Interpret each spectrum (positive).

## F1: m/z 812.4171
**WEAK** 176.1043 186.0692 214.1953 233.1591 [C9H21N4O3+] 320.1153 331.1824 332.1463 346.1744 349.1953 358.1721 467.2612 552.2736 553.2617 574.2962
**MEDIUM** 120.0790 [C8H10N+] 199.1031 [C4H15N4O5+] 221.1135 261.1567 282.1416 300.1493 319.1665 330.1763 348.1825 449.2523 465.2249 477.2515 812.4123 [C40H58N7O11+ (precursor)]
**STRONG** 318.1630
Annotation: Ion formula probably C40H58N7O11+. Confidence 0.69. RT 4.0 min.
Structure candidates for C40H57N7O11 [M+H]+, most likely first: CC(C)CC(NC(=O)C(N)Cc1ccccc1)C(=O)NC(CO)C(=O)NC(Cc1ccccc1)C(=O)N1CCCC1C(=O)NC(C(=O)NC(C(=O)O)C(C)O)C(C)O (in silico), p=13%; something else, p=87%

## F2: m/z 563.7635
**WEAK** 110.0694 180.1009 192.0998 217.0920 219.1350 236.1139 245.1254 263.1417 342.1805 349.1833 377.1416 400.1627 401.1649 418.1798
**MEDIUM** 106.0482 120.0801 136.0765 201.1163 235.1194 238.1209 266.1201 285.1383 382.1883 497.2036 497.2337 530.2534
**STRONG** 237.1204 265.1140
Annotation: Small ions: 120.0801 C8H10N+, 106.0482 C3H8NO3+. No confident formula. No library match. RT 4.1 min.

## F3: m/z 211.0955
**MEDIUM** 77.0412 106.0329 109.0669 128.0582 149.0576 [C9H9O2+]
**STRONG** 105.0329 [C7H5O+ benzoyl]
Annotation: [M+H]+ of C11H14O4, probably 2-(2-Hydroxyethoxy)ethyl benzoate, O=C(OCCOCCO)c1ccccc1. A better scan would help confirm this. Confidence 0.70. RT 4.1 min.
Structure candidates for C11H14O4 [M+H]+, most likely first: 2-(2-Hydroxyethoxy)ethyl benzoate, O=C(OCCOCCO)c1ccccc1, p=70%; something else, p=30%

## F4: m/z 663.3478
**MEDIUM** 86.0942 136.0760 [C8H10NO+] 143.1183 [C7H15N2O+] 154.0517 166.0815 [C4H12N3O4+] 167.0791 185.0961 [C13H13O+] 188.0728 199.1386 200.1454 205.0988 [C16H13+] 215.1355 221.1141 233.1302 [C18H17+] 238.1455 243.1751 [C17H23O+] 251.1494 290.1634 [C19H20N3+] 299.1693 [C13H23N4O4+] 303.1544 310.1884 319.1103 [C24H15O+] 403.1711 418.0182 465.2221 466.2068 [C24H28N5O5+] 658.4034
**STRONG** 302.1482 [C16H20N3O3+]
Annotation: Likely Tynorphin, CC(C)C(N)C(=O)NC(C(=O)NC(Cc1ccc(O)cc1)C(=O)N1CCCC1C(=O)NC(Cc1c[nH]c2ccccc12)C(=O)O)C(C)C or a close isomer (C35H46N6O7, [M+H]+). Class: Polypeptides. A better scan would help confirm this. Confidence 0.71. RT 4.1 min.
Structure candidates for C35H46N6O7 [M+H]+, most likely first: Tynorphin, CC(C)C(N)C(=O)NC(C(=O)NC(Cc1ccc(O)cc1)C(=O)N1CCCC1C(=O)NC(Cc1c[nH]c2ccccc12)C(=O)O)C(C)C, p=71%; something else, p=29%

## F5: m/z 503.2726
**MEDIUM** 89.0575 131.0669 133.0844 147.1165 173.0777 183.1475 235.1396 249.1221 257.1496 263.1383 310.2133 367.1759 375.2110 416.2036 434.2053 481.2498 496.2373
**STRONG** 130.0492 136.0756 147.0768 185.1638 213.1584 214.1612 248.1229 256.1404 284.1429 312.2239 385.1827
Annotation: Small ions: 147.1165 C11H15+, 130.0492 C5H8NO3+. No confident formula. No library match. RT 4.1 min.

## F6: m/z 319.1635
**WEAK** 80.0705 92.0547 99.0807 [C6H11O+] 121.0891 137.0753 162.0852 199.0891 230.1503 257.0952
**MEDIUM** 106.0674 107.0687 120.0805 [C8H10N+] 124.0738 [C7H10NO+] 132.0812 [C9H10N+] 135.0690 136.0753 [C8H10NO+] 149.0784 160.0750 [C10H10NO+] 171.0371 176.0693 [C10H10NO2+] 184.1126 [C13H14N+] 191.0901 217.0374 275.0807
**STRONG** 134.0610 148.0754 [C9H10NO+] 166.0858 [C9H12NO2+] 194.0779
Annotation: Likely formula C17H22N2O4 ([M+H]+, ion C17H23N2O4+). Confidence 0.83. RT 4.1 min.

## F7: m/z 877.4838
**WEAK** 233.1211 323.1244 332.1759 386.1831 410.2943 [C17H40N5O6+] 665.3259 758.4331 815.9151
**MEDIUM** 101.0668 113.0621 133.0845 185.1653 [C10H21N2O+] 205.1027 213.1602 [C11H21N2O2+] 256.1306 292.0927 295.1088 306.1465 312.2211 [C11H30N5O5+] 385.1774 404.1956 475.2836 566.2655 567.2590 873.8976 877.4738 [C45H65N8O10+ (precursor)]
**STRONG** 284.1371 [C16H18N3O2+] 403.1934
Annotation: Likely Spinorphin, CC(C)CC(N)C(=O)NC(C(=O)NC(C(=O)NC(Cc1ccc(O)cc1)C(=O)N1CCCC1C(=O)NC(Cc1c[nH]c2ccccc12)C(=O)NC(C(=O)O)C(C)O)C(C)C)C(C)C or a close isomer (C45H64N8O10, [M+H]+). Confidence 0.70. RT 4.2 min.
Structure candidates for C45H64N8O10 [M+H]+, most likely first: Spinorphin, CC(C)CC(N)C(=O)NC(C(=O)NC(C(=O)NC(Cc1ccc(O)cc1)C(=O)N1CCCC1C(=O)NC(Cc1c[nH]c2ccccc12)C(=O)NC(C(=O)O)C(C)O)C(C)C)C(C)C, p=70%; something else, p=30%

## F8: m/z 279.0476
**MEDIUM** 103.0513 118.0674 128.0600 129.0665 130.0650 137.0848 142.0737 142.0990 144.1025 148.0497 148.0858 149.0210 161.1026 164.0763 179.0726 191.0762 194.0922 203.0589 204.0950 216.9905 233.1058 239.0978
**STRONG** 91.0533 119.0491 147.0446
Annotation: No confident formula. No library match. RT 4.2 min.

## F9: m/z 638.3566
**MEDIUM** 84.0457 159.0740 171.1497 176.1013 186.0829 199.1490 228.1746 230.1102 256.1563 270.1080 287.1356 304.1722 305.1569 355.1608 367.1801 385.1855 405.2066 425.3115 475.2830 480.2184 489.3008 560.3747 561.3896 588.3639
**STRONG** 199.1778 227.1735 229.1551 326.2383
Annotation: Small ions: 171.1497 C9H19N2O+. No confident formula. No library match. RT 4.3 min.

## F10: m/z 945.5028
**MEDIUM** 141.0174 [C6H5O4+] 145.0492 [C6H9O4+] 159.0277 [C6H7O5+] 163.0566 193.1566 [C13H21O+] 201.1609 215.1787 [C16H23+] 219.1761 273.0631 339.0882 [C12H19O11+] 381.3141 [C27H41O+] 403.3326 [C30H43+] 423.3579 [C30H47O+] 441.3620 457.3635 [C30H49O3+] 458.3595 458.3783 553.3913 [C28H57O10+] 571.3992 579.3761 [C29H55O11+] 589.4125 597.3762 598.3741 615.3810 [C36H55O8+]
**STRONG** 421.3445 [C30H45O+] 422.3454 439.3544 [C30H47O2+] 440.3628
Annotation: [M+H]+ of C47H76O19; a weak lead is CC1(C)CC2C3=CCC4C5(C)CCC(OC6OC(C(=O)O)C(O)C(O)C6OC6OC(CO)C(O)C(O)C6O)C(C)(CO)C5CCC4(C)C3(C)CCC2(C)C(O)C1OC1OCC(O)C(O)C1O or something close to it. Confidence 0.52. RT 4.3 min.
Structure candidates for C47H76O19 [M+H]+, most likely first: Kudzusaponin SA2, CC1(C)CC2C3=CCC4C5(C)CCC(OC6OC(C(=O)O)C(O)C(O)C6OC6OC(CO)C(O)C(O)C6O)C(C)(CO)C5CCC4(C)C3(C)CCC2(C)C(OC2OCC(O)C(O)C2O)C1O, p=20%; CC1(C)CC2C3=CCC4C5(C)CCC(OC6OC(C(=O)O)C(O)C(O)C6OC6OC(CO)C(O)C(O)C6O)C(C)(CO)C5CCC4(C)C3(C)CCC2(C)C(O)C1OC1OCC(O)C(O)C1O, p=3%; something else, p=77%

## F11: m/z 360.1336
**MEDIUM** 110.0613 [C3H9FNO2+] 120.0833 130.0621 132.0115 187.0769 [C9H12FO3+] 215.0170 229.0716 230.1168 232.0601 [C12H10NO4+] 235.0470 248.0622 249.0672 [C12H10FN2O3+] 250.1053 [C13H16NO4+] 261.0684 272.0840 273.0851 281.0809 [C17H13O4+] 300.0694 306.1502 314.1228 318.0948 332.1336 343.1281
**STRONG** 230.0453 [C12H8NO4+] 231.0508 243.0568 [C13H8FN2O2+] 342.1226 [C18H17FN3O3+] 360.1316 [C18H19FN3O4+ (precursor)]
Annotation: [M+H]+ of C18H18FN3O4, probably O=CN1CCN(c2cc3c(cc2F)c(=O)c(C(=O)O)cn3C2CC2)CC1. Confidence 0.70. RT 4.4 min.
Structure candidates for C18H18FN3O4 [M+H]+, most likely first: O=CN1CCN(c2cc3c(cc2F)c(=O)c(C(=O)O)cn3C2CC2)CC1, p=70%; something else, p=30%

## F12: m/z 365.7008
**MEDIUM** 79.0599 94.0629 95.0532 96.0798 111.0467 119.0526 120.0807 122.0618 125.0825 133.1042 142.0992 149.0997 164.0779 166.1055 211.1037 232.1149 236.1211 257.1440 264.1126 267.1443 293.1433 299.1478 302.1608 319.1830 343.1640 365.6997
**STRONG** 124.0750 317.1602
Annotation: Small ions: 120.0807 C8H10N+. No confident formula. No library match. RT 4.4 min.

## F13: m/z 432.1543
**WEAK** 91.0558 [C4H8FO+] 149.0933 162.0751 [C6H12NO4+] 248.0503 261.1085 264.0893 273.1486 [C17H21O3+] 274.0854 314.1351
**MEDIUM** 93.0680 [C7H9+] 107.0521 109.1025 128.0848 138.0963 160.0887 203.1480 230.0470 231.0560 244.0577 332.1386 356.0988 370.1561 [C20H21FN3O3+] 371.1613 396.1320 [C21H19FN3O4+] 415.1468
**STRONG** 243.0536 [C13H8FN2O2+] 414.1472 [C21H21FN3O5+] 432.1579 [C21H23FN3O6+ (precursor)]
Annotation: [M+H]+ of C21H22FN3O6; best candidate, uncertain: O=C(O)CCC(=O)N1CCN(c2cc3c(cc2F)c(=O)c(C(=O)O)cn3C2CC2)CC1. Class: Quinolines and derivatives. A better scan would help confirm this. Confidence 0.62. RT 4.4 min.
Structure candidates for C21H22FN3O6 [M+H]+, most likely first: O=C(O)CCC(=O)N1CCN(c2cc3c(cc2F)c(=O)c(C(=O)O)cn3C2CC2)CC1, p=62%; something else, p=38%

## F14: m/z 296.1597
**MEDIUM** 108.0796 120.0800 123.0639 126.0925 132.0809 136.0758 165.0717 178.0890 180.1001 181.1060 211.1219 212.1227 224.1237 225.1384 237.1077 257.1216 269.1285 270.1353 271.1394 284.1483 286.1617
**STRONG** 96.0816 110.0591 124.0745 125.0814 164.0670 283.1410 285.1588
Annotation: Small ions: 132.0809 C9H10N+, 120.0800 C8H10N+, 96.0816 C6H10N+. No confident formula. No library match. RT 4.5 min.

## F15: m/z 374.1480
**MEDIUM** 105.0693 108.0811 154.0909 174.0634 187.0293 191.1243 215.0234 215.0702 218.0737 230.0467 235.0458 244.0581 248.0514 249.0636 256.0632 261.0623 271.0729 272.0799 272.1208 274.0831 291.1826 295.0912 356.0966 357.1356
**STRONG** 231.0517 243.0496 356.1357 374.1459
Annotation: Neutral losses: H2O to 356.1357. Formula candidates: C19H21FN3O4+ (86% of fragment height). Top candidate: [M+H]+ of C19H20FN3O4. If C19H21FN3O4+: main product ions: 356.1357 C19H19FN3O3+, 261.0623 C16H9N2O2+, 249.0636 C12H10FN2O3+, 244.0581 C13H10NO4+. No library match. RT 4.5 min.

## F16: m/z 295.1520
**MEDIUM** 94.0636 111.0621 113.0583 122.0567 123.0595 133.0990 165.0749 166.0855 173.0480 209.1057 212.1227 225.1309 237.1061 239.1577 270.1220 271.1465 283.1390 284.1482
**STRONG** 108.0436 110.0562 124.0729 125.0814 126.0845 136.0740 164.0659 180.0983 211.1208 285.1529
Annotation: Neutral losses: C6H10O5 to 133.0990. No confident formula. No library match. RT 4.5 min.

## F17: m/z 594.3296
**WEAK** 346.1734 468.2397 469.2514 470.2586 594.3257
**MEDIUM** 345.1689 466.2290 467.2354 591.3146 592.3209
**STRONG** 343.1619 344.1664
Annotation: Ion formula probably C33H45N4O6+. The selected precursor is its M+1 isotope peak. Confidence 0.65. RT 4.5 min.

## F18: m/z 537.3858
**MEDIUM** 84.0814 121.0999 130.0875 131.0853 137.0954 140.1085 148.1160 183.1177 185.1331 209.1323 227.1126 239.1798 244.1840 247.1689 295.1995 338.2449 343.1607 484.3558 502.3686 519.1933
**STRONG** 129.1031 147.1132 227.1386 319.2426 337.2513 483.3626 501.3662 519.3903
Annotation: Neutral losses: 2 H2O to 501.3662. Small ions: 131.0853 C10H11+, 129.1031 C6H13N2O+, 84.0814 C5H10N+. Often a marker: 84.0814 (lysine or pipecolate immonium); isomers are possible. No confident formula. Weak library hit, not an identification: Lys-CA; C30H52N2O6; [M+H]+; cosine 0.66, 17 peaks. RT 4.6 min.

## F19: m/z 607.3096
**WEAK** 120.0804 177.0630 182.0797 209.1323 211.0908 224.1423 229.0966 244.1111 273.0702 288.1607 299.1351 302.1589 [C14H24NO6+] 317.1444 337.1598 341.1483 [C19H21N2O4+] 343.1647 347.1624 361.2387 372.2661 486.1536 486.2488 552.2269
**MEDIUM** 124.0761 [C7H10NO+] 181.1034 301.1501 [C12H21N4O5+] 304.1717
**STRONG** 180.1010 [C10H14NO2+] 303.1692 [C17H23N2O3+]
Annotation: Likely formula C33H42N4O7 ([M+H]+, ion C33H43N4O7+). Confidence 0.84. RT 4.6 min.

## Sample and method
The study covers: Homo sapiens, Bacteria
Acquired on: Orbitrap Fusion
Preparation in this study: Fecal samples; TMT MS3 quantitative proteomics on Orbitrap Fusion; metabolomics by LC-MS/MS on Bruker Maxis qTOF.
Study design: Fecal samples from patients with ulcerative colitis of varying endoscopic severity were profiled by metabolomics and TMT metaproteomics. The design compares severity groups (UC 1 to 5) based on clinical endoscopic scores.
Study: UC Severity Multiomics MSV000082094
Tags: Ulcerative Colitis, Metaproteomics, Quantitative Proteomics
